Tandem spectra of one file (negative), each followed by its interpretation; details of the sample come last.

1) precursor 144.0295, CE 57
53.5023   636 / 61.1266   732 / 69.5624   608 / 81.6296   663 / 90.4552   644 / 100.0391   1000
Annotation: Ion formula C5H6NO4-; adduct and structure open. A better scan would help confirm this. Some main peaks are unassigned, so the spectrum may be mixed. Retention time: 1.1 min.

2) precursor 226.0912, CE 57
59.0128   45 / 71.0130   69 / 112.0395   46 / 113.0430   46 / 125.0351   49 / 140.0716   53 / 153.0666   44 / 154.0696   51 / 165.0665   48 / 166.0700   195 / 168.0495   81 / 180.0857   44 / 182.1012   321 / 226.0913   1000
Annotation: Tentative composition C7H16NO7-. A better scan would help confirm this. Retention time: 1.1 min.
Peaks:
  226.0913 precursor
  182.1012 C6H16NO5- (loss of CO2)
  180.0857 C6H14NO5- (loss of CH2O2)
  168.0495 C4H10NO6- (loss of C3H6O)
  166.0700 C5H12NO5- (loss of C2H4O2)
  154.0696 C4H12NO5- (loss of C3H4O2)
  112.0395 C5H6NO2-
  71.0130 C3H3O2-
  59.0128 C2H3O2-

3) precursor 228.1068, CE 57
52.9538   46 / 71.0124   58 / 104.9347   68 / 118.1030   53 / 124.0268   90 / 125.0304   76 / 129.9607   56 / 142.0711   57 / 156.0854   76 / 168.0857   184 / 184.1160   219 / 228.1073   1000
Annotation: Tentative composition C10H15N2O4-. The selected precursor is its M+1 isotope peak. Retention time: 1.1 min.

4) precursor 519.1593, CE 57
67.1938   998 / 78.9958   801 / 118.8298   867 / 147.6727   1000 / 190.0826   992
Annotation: Ion formula C20H31N4O8S2-; adduct and structure open. This ion alone may not settle the call. Some main peaks are unassigned, so the spectrum may be mixed. Retention time: 1.1 min.

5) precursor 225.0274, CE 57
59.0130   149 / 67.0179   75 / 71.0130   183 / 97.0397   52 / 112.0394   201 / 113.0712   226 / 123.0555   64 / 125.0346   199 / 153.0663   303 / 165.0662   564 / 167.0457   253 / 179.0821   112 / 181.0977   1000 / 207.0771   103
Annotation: Unassigned. The spectrum may be mixed. Retention time: 1.1 min.

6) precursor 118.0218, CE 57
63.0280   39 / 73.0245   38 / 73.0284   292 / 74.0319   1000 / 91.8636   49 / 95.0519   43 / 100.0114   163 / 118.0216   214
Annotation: Ion formula C4H5O4-; adduct and structure open. The selected precursor is its M+1 isotope peak. Retention time: 1.1 min.

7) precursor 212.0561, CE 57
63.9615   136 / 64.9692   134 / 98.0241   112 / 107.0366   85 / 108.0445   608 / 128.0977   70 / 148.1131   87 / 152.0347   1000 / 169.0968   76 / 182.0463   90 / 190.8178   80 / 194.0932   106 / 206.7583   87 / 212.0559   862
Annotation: Tentative composition C9H10NO5-. This ion alone may not settle the call. Retention time: 1.1 min.
Peaks:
  212.0559 precursor
  182.0463 C8H8NO4- (loss of CH2O)
  152.0347 C7H6NO3- (loss of C2H4O2)
  108.0445 C6H6NO-
  98.0241 C4H4NO2-

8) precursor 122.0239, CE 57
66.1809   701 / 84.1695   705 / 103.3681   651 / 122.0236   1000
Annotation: Tentative composition C6H4NO2-. A better scan would help confirm this. Some main peaks are unassigned, so the spectrum may be mixed. Retention time: 1.1 min.

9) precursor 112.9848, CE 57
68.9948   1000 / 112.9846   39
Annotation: [M-H]- of C2HF3O2, probably Trifluoroacetic acid, O=C(O)C(F)(F)F. Class: Carboxylic acids and derivatives. A better scan would help confirm this. Retention time: 1.1 min.
Ranked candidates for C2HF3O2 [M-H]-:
  Trifluoroacetic acid, O=C(O)C(F)(F)F (0.76)
  something else (0.24)
Peaks:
  112.9846 precursor
  68.9948 CF3- (loss of CO2)

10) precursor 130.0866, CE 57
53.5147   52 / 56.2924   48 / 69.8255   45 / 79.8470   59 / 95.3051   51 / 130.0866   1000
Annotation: Tentative composition C6H12NO2-. A better scan would help confirm this. Retention time: 1.2 min.

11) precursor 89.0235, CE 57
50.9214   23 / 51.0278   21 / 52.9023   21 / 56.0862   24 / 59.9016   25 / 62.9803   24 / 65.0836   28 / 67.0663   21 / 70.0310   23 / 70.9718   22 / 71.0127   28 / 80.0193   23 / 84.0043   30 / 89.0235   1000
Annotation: Ion formula C3H5O3-; adduct and structure open. A better scan would help confirm this. Retention time: 1.2 min.

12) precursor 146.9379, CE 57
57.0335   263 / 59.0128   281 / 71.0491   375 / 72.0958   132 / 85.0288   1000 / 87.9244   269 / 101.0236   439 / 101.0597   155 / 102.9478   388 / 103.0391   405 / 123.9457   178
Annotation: Precursor loses CO2 to 102.9478. The spectrum may be mixed. Retention time: 1.2 min.

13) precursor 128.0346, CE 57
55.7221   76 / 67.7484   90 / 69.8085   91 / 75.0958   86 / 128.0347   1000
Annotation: Ion formula C5H6NO3-; adduct and structure open. A better scan would help confirm this. Retention time: 1.2 min.

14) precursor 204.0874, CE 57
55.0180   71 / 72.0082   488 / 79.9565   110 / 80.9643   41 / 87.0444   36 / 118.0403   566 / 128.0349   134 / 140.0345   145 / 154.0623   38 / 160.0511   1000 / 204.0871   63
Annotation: Ion formula C8H14NO5-; adduct and structure open. Some main peaks are unassigned, so the spectrum may be mixed. The spectrum may be mixed. Retention time: 1.2 min.

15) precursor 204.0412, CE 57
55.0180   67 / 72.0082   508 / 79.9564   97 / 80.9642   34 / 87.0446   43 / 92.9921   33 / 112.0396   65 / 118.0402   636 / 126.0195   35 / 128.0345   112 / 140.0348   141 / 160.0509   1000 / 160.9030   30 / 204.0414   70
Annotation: Likely formula C9H7N3O3 ([M-H]-, ion C9H6N3O3-). The spectrum may be mixed. Retention time: 1.2 min.
Peaks:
  204.0414 precursor
  160.0509 C8H6N3O- (loss of CO2)
  118.0402 C6H4N3- (loss of C3H2O3)
  72.0082 C2H2NO2-
  55.0180 C3H3O-

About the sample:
Mass spectrometer: Thermo Q Exactive HF hybrid Orbitrap
Run type: medium control
Material: bacterial growth medium
Dose: 20 µM
Medium: Brain Heart Infusion
Treatment: Acebutololhydrochloride
This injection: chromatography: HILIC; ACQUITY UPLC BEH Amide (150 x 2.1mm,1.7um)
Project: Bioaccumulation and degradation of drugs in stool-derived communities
